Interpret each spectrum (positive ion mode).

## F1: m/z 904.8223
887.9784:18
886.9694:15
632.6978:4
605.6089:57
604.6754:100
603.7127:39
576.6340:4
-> Best ion formula, uncertain: C57H108NO6+. The selected precursor is its M+2 isotope peak. Observed at 28.2 min.

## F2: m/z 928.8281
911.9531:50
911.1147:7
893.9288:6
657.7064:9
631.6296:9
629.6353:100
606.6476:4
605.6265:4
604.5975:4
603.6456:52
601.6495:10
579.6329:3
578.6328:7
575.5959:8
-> Best ion formula, uncertain: C59H110NO6+. This scan alone may not settle the call. Observed at 28.2 min.

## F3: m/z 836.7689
819.8914:9
591.6321:7
577.6160:33
565.5906:46 "C38H77O2+"
563.6148:100 "C39H79O+"
551.5839:65
549.5875:23
537.5750:49
535.6002:7
523.5507:4
-> Best ion formula, uncertain: C52H102NO6+. This scan alone may not settle the call. Observed at 28.1 min.

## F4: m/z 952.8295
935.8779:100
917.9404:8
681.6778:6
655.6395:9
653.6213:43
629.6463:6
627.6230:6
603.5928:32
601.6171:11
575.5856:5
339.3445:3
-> Best ion formula, uncertain: C61H110NO6+. This scan alone may not settle the call. Some main peaks are unassigned, so the spectrum may be mixed. Observed at 28.0 min.

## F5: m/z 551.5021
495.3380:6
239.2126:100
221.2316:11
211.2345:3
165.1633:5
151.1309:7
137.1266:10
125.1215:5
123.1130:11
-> Best ion formula, uncertain: C35H67O4+. This scan alone may not settle the call. Observed at 28.3 min.

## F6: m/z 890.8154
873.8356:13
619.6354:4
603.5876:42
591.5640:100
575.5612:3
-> Best ion formula, uncertain: C56H108NO6+. Observed at 28.4 min.

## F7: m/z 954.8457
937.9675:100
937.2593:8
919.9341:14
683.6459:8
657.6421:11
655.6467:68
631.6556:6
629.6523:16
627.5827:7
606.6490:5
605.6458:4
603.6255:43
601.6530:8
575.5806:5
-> Composition C61H112NO6+; not identified further. This scan alone may not settle the call. Observed at 28.4 min.

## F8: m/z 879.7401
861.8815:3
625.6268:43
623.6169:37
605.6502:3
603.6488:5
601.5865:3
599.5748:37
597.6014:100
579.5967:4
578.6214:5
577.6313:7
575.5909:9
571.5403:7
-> Composition C55H100NaO6+; not identified further. This scan alone may not settle the call. Observed at 27.9 min.

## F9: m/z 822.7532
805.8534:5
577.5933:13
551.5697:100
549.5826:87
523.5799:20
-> Best ion formula, uncertain: C51H100NO6+. This scan alone may not settle the call. Observed at 27.9 min.

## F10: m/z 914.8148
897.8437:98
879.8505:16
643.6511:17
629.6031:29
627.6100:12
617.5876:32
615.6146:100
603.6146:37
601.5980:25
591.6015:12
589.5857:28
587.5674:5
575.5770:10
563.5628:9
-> Best ion formula, uncertain: C58H108NO6+. Observed at 28.1 min.

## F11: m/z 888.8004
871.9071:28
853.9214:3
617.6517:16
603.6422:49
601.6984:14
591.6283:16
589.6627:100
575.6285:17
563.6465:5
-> Best ion formula, uncertain: C56H106NO6+. Observed at 28.0 min.

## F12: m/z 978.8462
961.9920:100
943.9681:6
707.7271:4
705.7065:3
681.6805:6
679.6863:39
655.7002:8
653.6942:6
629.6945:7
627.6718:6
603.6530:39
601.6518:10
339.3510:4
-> Best ion formula, uncertain: C63H112NO6+. This scan alone may not settle the call. Some main peaks are unassigned, so the spectrum may be mixed. Observed at 28.1 min.

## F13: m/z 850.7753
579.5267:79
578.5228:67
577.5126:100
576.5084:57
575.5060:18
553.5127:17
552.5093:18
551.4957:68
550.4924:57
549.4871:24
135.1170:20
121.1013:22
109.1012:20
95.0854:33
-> Best ion formula, uncertain: C53H102NO6+. The selected precursor is its M+2 isotope peak. Observed at 27.9 min.

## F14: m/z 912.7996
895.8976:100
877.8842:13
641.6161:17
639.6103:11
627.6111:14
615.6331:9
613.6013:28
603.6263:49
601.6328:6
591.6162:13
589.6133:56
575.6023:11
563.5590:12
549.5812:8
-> Best ion formula, uncertain: C58H106NO6+. Observed at 27.9 min.

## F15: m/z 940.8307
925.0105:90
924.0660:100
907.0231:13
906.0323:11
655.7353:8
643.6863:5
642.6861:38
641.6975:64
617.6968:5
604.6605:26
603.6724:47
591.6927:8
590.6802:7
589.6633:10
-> Best ion formula, uncertain: C60H110NO6+. Some main peaks are unassigned, so the spectrum may be mixed. Observed at 28.2 min.

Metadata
Source: Homo sapiens
Instrument: LTQ Orbitrap Velos
Sample: method: lipidomics LC-MS/MS positive mode, LTQ Orbitrap Velos; extract: chloroform/methanol lipid phase (MPLEx); time: 0 h; treatment: Ebola virus infection; material: hepatocarcinoma cell line cells
Project: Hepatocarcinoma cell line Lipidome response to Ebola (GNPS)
